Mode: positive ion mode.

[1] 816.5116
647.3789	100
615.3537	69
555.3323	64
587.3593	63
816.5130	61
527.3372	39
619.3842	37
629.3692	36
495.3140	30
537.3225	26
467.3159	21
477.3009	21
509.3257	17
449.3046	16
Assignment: Unknown. Observed at 10.8 min.

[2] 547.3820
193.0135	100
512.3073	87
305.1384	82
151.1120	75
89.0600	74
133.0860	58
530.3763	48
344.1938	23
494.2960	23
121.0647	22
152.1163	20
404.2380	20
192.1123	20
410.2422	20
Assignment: Low-mass fragments fit 133.0860 C6H13O3+, 121.0647 C8H9O+, 89.0600 C4H9O2+. Often a marker: 133.0860 (polyethylene glycol unit), 89.0600 (polyethylene glycol unit); isomers are possible. Observed at 10.6 min.

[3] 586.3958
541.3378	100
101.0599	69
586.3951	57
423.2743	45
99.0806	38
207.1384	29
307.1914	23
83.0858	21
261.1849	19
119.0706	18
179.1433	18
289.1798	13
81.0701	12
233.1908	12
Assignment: Best ion formula, uncertain: C31H56NO9+. This ion alone may not settle the call. Estimated probability 0.61. Observed at 10.8 min.
Fragment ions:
81.0701 C6H9+
83.0858 C6H11+
99.0806 C6H11O+
101.0599 C5H9O2+
119.0706 C5H11O3+
179.1433 C12H19O+
207.1384 C13H19O2+
233.1908 C16H25O+
261.1849 C17H25O2+
289.1798 C18H25O3+
307.1914 C18H27O4+
423.2743 C24H39O6+
541.3378 C29H49O9+ (C2H7N lost)
586.3951 precursor

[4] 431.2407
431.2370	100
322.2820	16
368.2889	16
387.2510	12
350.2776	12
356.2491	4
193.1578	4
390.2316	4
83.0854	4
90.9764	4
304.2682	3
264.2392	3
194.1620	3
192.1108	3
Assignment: Mass differences fit CO2 to 387.2510. Low-mass fragments fit 83.0854 C6H11+. Observed at 10.5 min.

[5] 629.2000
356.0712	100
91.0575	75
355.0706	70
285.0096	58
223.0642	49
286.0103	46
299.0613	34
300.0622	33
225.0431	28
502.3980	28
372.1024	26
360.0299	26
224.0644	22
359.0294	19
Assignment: No confident match or formula. Observed at 11.5 min.

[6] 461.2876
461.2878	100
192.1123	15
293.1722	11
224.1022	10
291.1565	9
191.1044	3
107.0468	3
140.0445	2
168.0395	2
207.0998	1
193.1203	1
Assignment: Likely formula C25H42O6 ([M+Na]+, ion C25H42NaO6+). This ion alone may not settle the call. Estimated probability 0.89. Observed at 10.6 min.
Fragment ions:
107.0468 C5H8NaO+
191.1044 C10H16NaO2+
193.1203 C10H18NaO2+
207.0998 C10H16NaO3+
291.1565 C15H24NaO4+
293.1722 C15H26NaO4+
461.2878 precursor

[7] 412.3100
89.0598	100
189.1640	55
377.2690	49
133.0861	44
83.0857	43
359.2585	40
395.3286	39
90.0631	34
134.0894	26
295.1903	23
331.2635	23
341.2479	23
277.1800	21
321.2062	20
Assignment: Low-mass fragments fit 133.0861 C6H13O3+, 89.0598 C4H9O2+, 83.0857 C6H11+. Often a marker: 133.0861 (polyethylene glycol unit), 89.0598 (polyethylene glycol unit); isomers are possible. Observed at 10.6 min.

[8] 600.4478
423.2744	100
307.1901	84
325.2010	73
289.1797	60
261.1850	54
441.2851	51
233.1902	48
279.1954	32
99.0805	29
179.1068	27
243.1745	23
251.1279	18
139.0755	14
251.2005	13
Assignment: Best ion formula, uncertain: C33H62NO8+. This scan alone may not settle the call. Estimated probability 0.71. Observed at 11.3 min.
Fragment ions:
99.0805 C6H11O+
139.0755 C8H11O2+
179.1068 C11H15O2+
233.1902 C16H25O+
243.1745 C17H23O+
251.1279 C14H19O4+
251.2005 C16H27O2+
261.1850 C17H25O2+
279.1954 C17H27O3+
289.1797 C18H25O3+
307.1901 C18H27O4+
325.2010 C18H29O5+
441.2851 C24H41O7+

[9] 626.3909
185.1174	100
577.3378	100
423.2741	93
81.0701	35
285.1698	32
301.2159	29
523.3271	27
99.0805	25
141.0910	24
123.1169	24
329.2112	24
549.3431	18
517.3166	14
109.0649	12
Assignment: Best ion formula, uncertain: C33H56NO10+. Estimated probability 0.68. Observed at 10.8 min.
Fragment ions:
81.0701 C6H9+
99.0805 C6H11O+
109.0649 C7H9O+
141.0910 C8H13O2+
185.1174 C10H17O3+
285.1698 C15H25O5+
301.2159 C20H29O2+
329.2112 C21H29O3+
423.2741 C24H39O6+
517.3166 C30H45O7+
523.3271 C29H47O8+
549.3431 C31H49O8+ (C2H7NO2 lost)
577.3378 C32H49O9+ (CH7NO lost)

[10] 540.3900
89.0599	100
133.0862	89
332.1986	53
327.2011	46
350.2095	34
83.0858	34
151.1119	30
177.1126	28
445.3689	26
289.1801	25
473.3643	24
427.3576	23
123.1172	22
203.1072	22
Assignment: Best ion formula, uncertain: C30H54NO7+. Estimated probability 0.57. Observed at 11.3 min.
Fragment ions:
83.0858 C6H11+
203.1072 C13H15O2+
289.1801 C18H25O3+
350.2095 C20H30O5+•
427.3576 C29H47O2+
445.3689 C29H49O3+ (CH5NO4 lost)

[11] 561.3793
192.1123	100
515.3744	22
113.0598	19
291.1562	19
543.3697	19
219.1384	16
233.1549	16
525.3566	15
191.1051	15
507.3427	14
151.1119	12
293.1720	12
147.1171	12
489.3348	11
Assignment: Best ion formula, uncertain: C33H53O7+. Estimated probability 0.85. Observed at 10.8 min.
Fragment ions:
113.0598 C6H9O2+
147.1171 C11H15+
219.1384 C14H19O2+
233.1549 C15H21O2+
489.3348 C33H45O3+ (H8O4 lost)
515.3744 C32H51O5+ (CH2O2 lost)
525.3566 C33H49O5+ (2 H2O lost)
543.3697 C33H51O6+ (H2O lost)

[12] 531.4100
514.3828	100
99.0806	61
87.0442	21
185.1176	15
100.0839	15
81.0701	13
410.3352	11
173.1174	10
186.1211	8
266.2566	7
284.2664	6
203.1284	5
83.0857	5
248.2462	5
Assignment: Best ion formula, uncertain: C29H56NO7+. The selected precursor is its M+1 isotope peak. Observed at 11.9 min.

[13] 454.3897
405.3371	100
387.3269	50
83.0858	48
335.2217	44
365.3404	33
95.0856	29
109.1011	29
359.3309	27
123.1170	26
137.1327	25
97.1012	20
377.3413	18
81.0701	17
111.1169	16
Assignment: Likely formula C27H48O4 ([M+NH4]+, ion C27H52NO4+). Estimated probability 0.88. Observed at 11.1 min.
Fragment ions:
81.0701 C6H9+
83.0858 C6H11+
95.0856 C7H11+
97.1012 C7H13+
109.1011 C8H13+
111.1169 C8H15+
137.1327 C10H17+
359.3309 C25H43O+ (C2H9NO3 lost)
365.3404 C24H45O2+ (C3H7NO2 lost)
377.3413 C25H45O2+ (C2H7NO2 lost)
387.3269 C26H43O2+ (CH9NO2 lost)
405.3371 C26H45O3+ (CH7NO lost)

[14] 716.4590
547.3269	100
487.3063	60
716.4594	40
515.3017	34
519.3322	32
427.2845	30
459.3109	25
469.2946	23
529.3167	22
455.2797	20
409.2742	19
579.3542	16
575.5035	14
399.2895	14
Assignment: Unassigned. Observed at 10.7 min.

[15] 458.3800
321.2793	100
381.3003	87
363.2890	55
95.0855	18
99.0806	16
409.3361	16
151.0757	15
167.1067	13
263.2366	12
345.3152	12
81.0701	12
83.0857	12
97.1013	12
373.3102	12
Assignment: Low-mass fragments fit 99.0806 C6H11O+, 97.1013 C7H13+, 95.0855 C7H11+, 83.0857 C6H11+, 81.0701 C6H9+. Observed at 11.5 min.

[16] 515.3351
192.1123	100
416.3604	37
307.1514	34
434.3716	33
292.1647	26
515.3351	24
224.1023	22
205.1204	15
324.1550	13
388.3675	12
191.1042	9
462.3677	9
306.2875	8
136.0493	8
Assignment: Best ion formula, uncertain: C29H48NaO6+. This ion alone may not settle the call. Estimated probability 0.82. Observed at 11.0 min.
Fragment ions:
191.1042 C10H16NaO2+
205.1204 C11H18NaO2+
307.1514 C15H24NaO5+
515.3351 precursor

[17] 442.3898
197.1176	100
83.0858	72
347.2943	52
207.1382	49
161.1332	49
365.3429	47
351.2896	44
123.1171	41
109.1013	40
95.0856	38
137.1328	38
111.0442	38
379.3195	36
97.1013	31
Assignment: Best ion formula, uncertain: C26H52NO4+. Estimated probability 0.88. Observed at 11.3 min.
Fragment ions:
83.0858 C6H11+
95.0856 C7H11+
97.1013 C7H13+
109.1013 C8H13+
111.0442 C6H7O2+
137.1328 C10H17+
161.1332 C12H17+
197.1176 C11H17O3+
207.1382 C13H19O2+
347.2943 C23H39O2+ (C3H13NO2 lost)
365.3429 C24H45O2+ (C2H7NO2 lost)
379.3195 C24H43O3+ (C2H9NO lost)

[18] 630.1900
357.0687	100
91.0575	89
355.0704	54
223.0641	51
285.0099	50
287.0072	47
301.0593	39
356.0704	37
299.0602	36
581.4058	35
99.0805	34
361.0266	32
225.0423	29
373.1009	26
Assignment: Low-mass fragments fit 99.0805 C6H11O+. Observed at 11.5 min.

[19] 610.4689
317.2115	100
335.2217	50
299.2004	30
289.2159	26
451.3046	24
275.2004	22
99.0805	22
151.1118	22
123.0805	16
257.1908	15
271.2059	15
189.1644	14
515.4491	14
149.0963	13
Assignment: Best ion formula, uncertain: C35H64NO7+. Estimated probability 0.52. Observed at 11.6 min.
Fragment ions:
99.0805 C6H11O+
123.0805 C8H11O+
149.0963 C10H13O+
189.1644 C14H21+
257.1908 C18H25O+
271.2059 C19H27O+
275.2004 C18H27O2+
289.2159 C19H29O2+
299.2004 C20H27O2+
317.2115 C20H29O3+
335.2217 C20H31O4+
451.3046 C26H43O6+

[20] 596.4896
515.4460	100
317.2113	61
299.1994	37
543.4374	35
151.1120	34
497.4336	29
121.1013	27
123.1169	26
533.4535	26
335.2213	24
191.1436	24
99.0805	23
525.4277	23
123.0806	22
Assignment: Best ion formula, uncertain: C35H66NO6+. Estimated probability 0.54. Observed at 11.4 min.
Fragment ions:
99.0805 C6H11O+
123.0806 C8H11O+
191.1436 C13H19O+
317.2113 C20H29O3+
515.4460 C34H59O3+ (CH7NO3 lost)
Chance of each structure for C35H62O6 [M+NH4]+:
Corossolone, CCCCCCCCCCCCC(O)C1CCC(C(O)CCCCC(=O)CCCCCCCC2=CC(C)OC2=O)O1: 0.08
CCCCCCCCCCCCC(O)C1CCC(C(O)CCC=CCCCCCCC2CC(CC(C)=O)C(=O)O2)O1: 0.06
CCCCCCCCCC(O)C1CCC(C2CCC(CCCCCCCCCCC(O)CC3=CC(C)OC3=O)O2)O1: 0.04
none of these: 0.82

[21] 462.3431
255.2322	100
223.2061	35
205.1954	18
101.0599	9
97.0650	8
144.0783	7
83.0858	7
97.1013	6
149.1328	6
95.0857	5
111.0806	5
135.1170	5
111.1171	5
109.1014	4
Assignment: Likely formula C24H44O7 ([M+NH4]+, ion C24H48NO7+). Estimated probability 0.86. Observed at 11.6 min.
Fragment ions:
83.0858 C6H11+
95.0857 C7H11+
97.0650 C6H9O+
97.1013 C7H13+
101.0599 C5H9O2+
109.1014 C8H13+
111.0806 C7H11O+
111.1171 C8H15+
149.1328 C11H17+
205.1954 C15H25+
223.2061 C15H27O+
255.2322 C16H31O2+

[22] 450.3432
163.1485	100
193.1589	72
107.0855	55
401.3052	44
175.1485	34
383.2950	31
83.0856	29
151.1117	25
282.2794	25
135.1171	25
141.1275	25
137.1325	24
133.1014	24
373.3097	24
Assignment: Best ion formula, uncertain: C23H48NO7+. This ion alone may not settle the call. Estimated probability 0.68. Observed at 11.3 min.
Fragment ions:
83.0856 C6H11+
107.0855 C8H11+
133.1014 C10H13+
137.1325 C10H17+
141.1275 C9H17O+
163.1485 C12H19+
175.1485 C13H19+
193.1589 C13H21O+
282.2794 C18H36NO+

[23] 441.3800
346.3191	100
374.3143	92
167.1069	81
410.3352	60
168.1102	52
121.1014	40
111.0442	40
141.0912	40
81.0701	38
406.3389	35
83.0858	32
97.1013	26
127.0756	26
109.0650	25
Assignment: Low-mass fragments fit 141.0912 C8H13O2+, 127.0756 C7H11O2+, 111.0442 C6H7O2+, 109.0650 C7H9O+, 97.1013 C7H13+, 83.0858 C6H11+, 81.0701 C6H9+. Observed at 11.8 min.

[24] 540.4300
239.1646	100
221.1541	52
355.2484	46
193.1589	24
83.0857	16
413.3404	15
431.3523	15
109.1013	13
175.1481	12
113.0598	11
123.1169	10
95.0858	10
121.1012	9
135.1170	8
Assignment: Low-mass fragments fit 113.0598 C6H9O2+, 109.1013 C8H13+, 95.0858 C7H11+, 83.0857 C6H11+. Observed at 11.6 min.

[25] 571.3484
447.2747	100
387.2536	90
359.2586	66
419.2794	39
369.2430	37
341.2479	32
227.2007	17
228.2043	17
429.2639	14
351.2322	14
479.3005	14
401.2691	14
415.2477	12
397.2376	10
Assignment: Best ion formula, uncertain: C30H51O10+. This ion alone may not settle the call. Some main peaks are unassigned, so the spectrum may be mixed. Observed at 10.6 min.

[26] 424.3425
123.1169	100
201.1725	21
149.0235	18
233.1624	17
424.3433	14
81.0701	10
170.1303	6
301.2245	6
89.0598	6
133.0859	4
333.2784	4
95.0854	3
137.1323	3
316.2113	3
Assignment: Best ion formula, uncertain: C25H46NO4+. Estimated probability 0.59. Observed at 10.9 min.
Fragment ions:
81.0701 C6H9+
149.0235 C8H5O3+
424.3433 precursor

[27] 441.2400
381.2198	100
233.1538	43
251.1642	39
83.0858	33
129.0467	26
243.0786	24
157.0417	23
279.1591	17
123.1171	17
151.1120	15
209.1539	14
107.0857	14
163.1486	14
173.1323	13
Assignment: Ranked ion formulas (unconfirmed): C23H38O6P+, score 0.48. Mass differences fit C2H4O2 to 381.2198. Low-mass fragments fit 173.1323 C13H17+, 163.1486 C12H19+, 107.0857 C8H11+, 83.0858 C6H11+. Observed at 11.0 min.

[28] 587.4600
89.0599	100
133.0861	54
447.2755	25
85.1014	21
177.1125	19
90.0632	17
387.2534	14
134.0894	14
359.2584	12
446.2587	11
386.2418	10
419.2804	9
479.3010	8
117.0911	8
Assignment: Low-mass fragments fit 133.0861 C6H13O3+, 117.0911 C6H13O2+, 89.0599 C4H9O2+, 85.1014 C6H13+. Often a marker: 133.0861 (polyethylene glycol unit), 89.0599 (polyethylene glycol unit); isomers are possible. Observed at 10.6 min.

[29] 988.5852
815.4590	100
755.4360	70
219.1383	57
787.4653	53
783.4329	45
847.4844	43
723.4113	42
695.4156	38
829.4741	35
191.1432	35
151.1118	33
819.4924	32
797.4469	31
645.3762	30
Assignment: Not annotated. Observed at 10.8 min.

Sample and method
Source given for the study: environmental samples
MS platform: Q Exactive
Setting: coral reef, Moorea
Material: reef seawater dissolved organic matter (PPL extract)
Extract: solid-phase extraction (PPL)
Title: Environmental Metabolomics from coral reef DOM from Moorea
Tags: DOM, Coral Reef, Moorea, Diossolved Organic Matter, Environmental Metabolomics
